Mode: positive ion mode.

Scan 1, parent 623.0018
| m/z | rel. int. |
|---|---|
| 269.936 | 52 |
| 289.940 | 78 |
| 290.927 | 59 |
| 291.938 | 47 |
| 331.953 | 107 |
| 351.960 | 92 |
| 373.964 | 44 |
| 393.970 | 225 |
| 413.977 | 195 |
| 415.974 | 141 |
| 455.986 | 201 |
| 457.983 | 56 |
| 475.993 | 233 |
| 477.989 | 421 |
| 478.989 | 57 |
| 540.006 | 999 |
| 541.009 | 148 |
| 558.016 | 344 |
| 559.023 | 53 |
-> Ranked ion formulas (unconfirmed): C21H19O18S2+ (100% of fragment height). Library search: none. Elutes at 4.2 min.

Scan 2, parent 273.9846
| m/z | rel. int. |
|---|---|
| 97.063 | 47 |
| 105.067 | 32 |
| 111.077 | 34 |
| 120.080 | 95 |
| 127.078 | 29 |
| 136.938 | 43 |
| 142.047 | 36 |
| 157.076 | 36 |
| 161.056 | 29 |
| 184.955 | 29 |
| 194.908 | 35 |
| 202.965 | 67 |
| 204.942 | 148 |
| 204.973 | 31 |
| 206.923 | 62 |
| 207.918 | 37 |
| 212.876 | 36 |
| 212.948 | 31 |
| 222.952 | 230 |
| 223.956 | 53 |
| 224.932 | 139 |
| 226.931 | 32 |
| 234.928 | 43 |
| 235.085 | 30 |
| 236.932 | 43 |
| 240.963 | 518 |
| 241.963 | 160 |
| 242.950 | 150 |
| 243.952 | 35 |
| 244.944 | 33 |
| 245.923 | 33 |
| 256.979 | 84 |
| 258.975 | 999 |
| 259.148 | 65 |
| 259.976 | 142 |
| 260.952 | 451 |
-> Reads as inorganic or metal-containing ion. Elutes at 7.8 min.

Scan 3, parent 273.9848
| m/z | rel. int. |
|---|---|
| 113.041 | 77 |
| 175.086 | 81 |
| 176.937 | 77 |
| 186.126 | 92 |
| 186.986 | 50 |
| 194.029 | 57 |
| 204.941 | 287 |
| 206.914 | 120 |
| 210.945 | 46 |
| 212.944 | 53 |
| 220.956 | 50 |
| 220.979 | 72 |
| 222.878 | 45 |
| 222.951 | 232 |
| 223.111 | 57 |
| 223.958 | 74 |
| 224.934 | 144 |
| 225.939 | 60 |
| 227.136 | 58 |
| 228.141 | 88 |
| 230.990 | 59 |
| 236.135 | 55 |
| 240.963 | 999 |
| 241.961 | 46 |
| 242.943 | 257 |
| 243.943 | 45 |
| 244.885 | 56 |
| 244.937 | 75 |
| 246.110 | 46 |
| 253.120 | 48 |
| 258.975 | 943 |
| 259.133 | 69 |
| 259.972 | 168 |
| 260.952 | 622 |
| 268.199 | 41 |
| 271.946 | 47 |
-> Reads as inorganic or metal-containing ion. Elutes at 7.9 min.

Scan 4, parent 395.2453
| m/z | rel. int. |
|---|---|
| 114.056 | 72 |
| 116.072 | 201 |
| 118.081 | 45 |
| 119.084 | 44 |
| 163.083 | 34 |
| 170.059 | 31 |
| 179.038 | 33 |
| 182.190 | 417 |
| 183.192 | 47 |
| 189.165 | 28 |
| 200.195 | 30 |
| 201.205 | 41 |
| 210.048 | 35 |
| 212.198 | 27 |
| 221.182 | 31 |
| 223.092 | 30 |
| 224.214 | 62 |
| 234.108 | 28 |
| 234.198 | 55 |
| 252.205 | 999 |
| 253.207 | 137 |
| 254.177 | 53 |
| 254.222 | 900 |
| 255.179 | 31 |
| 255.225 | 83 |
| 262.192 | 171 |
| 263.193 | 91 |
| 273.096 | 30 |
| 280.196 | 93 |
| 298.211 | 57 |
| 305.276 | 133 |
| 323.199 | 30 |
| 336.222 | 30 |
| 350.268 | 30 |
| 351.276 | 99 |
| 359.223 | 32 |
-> Fragments with one fitting formula: 116.072 C5H10NO2+, 114.056 C5H8NO2+. No formula scored well. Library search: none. Elutes at 10.5 min.

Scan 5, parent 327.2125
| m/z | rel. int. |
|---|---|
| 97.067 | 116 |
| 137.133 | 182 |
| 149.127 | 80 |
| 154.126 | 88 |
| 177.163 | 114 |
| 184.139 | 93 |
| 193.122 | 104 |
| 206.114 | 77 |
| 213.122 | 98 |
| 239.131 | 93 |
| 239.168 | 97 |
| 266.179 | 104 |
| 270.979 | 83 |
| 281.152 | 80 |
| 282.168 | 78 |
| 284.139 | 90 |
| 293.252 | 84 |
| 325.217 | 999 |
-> Fragments with one fitting formula: 149.127 C6H17N2O2+, 137.133 C10H17+. No formula scored well. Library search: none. Elutes at 11.7 min.

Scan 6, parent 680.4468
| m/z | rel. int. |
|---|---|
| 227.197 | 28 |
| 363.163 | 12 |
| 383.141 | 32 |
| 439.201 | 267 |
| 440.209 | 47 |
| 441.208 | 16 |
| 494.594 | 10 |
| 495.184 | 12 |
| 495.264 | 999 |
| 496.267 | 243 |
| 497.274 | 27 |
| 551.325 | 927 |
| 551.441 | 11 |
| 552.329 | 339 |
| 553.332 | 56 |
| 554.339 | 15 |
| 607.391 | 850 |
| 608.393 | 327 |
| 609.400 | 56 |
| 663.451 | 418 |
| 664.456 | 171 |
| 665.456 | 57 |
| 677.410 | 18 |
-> Ranked ion formulas (unconfirmed): C34H67NO10P+ (91% of fragment height). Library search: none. Elutes at 13.3 min.

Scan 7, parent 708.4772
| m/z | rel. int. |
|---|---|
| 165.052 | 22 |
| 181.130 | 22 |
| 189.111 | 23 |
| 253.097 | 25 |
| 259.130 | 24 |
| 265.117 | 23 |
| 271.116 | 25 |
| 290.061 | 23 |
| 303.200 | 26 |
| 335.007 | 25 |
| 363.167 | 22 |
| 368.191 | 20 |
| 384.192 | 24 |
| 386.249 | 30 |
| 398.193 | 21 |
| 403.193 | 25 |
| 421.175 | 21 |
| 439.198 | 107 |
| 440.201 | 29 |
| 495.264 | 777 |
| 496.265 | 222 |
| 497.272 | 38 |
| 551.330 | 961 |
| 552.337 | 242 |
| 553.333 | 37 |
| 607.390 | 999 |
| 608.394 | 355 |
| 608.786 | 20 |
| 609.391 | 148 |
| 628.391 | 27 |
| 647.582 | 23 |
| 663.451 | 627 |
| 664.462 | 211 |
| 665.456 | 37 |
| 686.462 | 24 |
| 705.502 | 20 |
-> Precursor loses CH3NO to 663.451. Ranked ion formulas (unconfirmed): C36H71NO10P+ (100% of fragment height). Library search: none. Elutes at 13.3 min.

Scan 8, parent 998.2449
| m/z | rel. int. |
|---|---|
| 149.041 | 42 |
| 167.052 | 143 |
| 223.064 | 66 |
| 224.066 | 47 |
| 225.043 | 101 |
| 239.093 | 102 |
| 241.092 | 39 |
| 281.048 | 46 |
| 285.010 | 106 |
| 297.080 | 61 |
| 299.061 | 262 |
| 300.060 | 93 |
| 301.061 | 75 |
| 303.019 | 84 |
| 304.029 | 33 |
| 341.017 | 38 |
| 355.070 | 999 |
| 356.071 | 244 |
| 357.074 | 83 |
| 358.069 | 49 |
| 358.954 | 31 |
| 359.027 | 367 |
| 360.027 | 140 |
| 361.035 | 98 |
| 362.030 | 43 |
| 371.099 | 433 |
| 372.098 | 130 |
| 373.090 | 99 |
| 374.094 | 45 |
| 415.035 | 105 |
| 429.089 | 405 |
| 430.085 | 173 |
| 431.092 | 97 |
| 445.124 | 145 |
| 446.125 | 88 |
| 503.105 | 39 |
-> Reads as siloxane background ion. Elutes at 13.4 min.

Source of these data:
Species named by the depositors: Colostethus panamansis
Instrument: maXis
Run details: medium: R2A broth; extract: ethyl acetate; setting: ventral skin
Title: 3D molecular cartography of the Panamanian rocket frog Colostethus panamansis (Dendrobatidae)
